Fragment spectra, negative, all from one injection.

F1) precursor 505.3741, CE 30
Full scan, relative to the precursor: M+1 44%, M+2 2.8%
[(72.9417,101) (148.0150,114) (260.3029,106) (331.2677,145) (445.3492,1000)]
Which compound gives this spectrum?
Tentative composition C27H53O8-. Confidence 0.84. It comes off at 12.6 min.
Peak formulas, by exact mass: 445.3492 = C25H49O6-

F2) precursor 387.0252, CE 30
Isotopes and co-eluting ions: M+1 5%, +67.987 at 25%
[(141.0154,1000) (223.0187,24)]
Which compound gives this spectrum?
Reads as salt cluster ion (C10H15O10Na4-). Confidence 0.79. It comes off at 12.6 min.

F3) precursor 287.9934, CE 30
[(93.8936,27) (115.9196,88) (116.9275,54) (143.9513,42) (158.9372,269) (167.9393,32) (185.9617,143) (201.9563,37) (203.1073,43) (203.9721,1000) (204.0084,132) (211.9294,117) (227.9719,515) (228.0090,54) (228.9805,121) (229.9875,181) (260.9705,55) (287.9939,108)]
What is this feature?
Reads as inorganic or metal-containing ion. Confidence 0.80. The spectrum may be mixed. It comes off at 12.6 min.

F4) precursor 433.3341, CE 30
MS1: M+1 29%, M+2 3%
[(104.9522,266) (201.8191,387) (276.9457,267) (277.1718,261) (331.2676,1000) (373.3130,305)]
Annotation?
Tentative composition C27H45O4-. This scan alone may not settle the call. Some main peaks are unassigned, so the spectrum may be mixed. It comes off at 12.6 min.

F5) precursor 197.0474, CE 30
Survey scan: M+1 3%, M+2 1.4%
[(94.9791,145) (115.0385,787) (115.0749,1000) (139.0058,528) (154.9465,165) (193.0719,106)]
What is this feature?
Formula candidates: C6H13O5S- 0.72. The first would be C6H14O5S as [M-H]-. Under C6H13O5S-: main product ions: 139.0058 C3H7O4S-, 115.0749 C6H11O2-, 115.0385 C5H7O3-, 94.9791 CH3O3S-. It comes off at 12.6 min.

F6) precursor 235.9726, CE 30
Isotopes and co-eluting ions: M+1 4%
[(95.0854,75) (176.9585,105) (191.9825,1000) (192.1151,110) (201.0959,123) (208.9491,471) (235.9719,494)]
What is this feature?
Reads as inorganic or metal-containing ion. Confidence 0.80. It comes off at 12.6 min.

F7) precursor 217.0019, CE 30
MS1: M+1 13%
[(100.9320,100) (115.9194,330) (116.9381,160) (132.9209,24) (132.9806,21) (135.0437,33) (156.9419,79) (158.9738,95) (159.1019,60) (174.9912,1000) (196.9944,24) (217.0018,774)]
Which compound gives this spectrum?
Reads as inorganic or metal-containing ion. Confidence 0.80. It comes off at 12.6 min.

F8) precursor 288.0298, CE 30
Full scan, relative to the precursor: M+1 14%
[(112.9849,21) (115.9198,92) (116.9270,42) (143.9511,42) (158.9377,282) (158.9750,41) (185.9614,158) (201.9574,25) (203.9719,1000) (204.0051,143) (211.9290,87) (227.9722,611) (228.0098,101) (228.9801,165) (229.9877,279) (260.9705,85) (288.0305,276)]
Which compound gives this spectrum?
Reads as inorganic or metal-containing ion. Confidence 0.80. It comes off at 12.6 min.

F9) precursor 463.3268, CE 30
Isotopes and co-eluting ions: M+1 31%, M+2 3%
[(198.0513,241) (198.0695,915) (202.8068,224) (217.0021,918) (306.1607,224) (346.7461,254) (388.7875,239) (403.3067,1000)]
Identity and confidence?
Tentative composition C24H47O8-. This scan alone may not settle the call. It comes off at 12.7 min.

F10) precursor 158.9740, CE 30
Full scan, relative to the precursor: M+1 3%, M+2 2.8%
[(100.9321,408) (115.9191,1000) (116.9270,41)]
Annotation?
Reads as inorganic or metal-containing ion. Confidence 0.80. It comes off at 12.7 min.

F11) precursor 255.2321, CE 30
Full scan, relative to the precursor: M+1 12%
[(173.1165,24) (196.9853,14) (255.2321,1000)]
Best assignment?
Ion formula C16H31O2-; adduct and structure open. This scan alone may not settle the call. It comes off at 12.7 min.

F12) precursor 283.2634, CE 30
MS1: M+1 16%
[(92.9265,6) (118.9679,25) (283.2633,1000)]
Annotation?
Ion formula C18H35O2-; adduct and structure open. It comes off at 12.7 min.

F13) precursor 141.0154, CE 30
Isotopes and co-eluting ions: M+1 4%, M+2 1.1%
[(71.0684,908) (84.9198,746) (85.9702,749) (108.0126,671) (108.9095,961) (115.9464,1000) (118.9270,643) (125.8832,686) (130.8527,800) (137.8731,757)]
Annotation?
Reads as inorganic or metal-containing ion. Confidence 0.65. It comes off at 12.7 min.

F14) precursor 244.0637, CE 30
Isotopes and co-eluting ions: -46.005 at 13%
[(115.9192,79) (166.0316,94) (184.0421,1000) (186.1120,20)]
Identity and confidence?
Precursor loses C2H4O2 to 184.0421. Formula candidates: C10H14NO4S- 0.51. Under C10H14NO4S-: fragment formulas: 184.0421 C8H10NO2S-, 166.0316 C8H8NOS-. It comes off at 12.7 min.

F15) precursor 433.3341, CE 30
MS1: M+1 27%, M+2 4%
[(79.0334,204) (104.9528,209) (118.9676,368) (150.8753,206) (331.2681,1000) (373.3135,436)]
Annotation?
Tentative composition C27H45O4-. This scan alone may not settle the call. Some main peaks are unassigned, so the spectrum may be mixed. It comes off at 12.7 min.

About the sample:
Source: Homo sapiens
Instrument: Thermo Q Exactive Plus Orbitrap
Study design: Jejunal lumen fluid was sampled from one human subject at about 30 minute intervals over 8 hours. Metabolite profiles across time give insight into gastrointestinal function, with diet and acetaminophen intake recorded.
Time: time point 8
Material: jejunum lumen supernatant
Method: CSH, negative mode
Run details: factor: Time point 8
Dataset: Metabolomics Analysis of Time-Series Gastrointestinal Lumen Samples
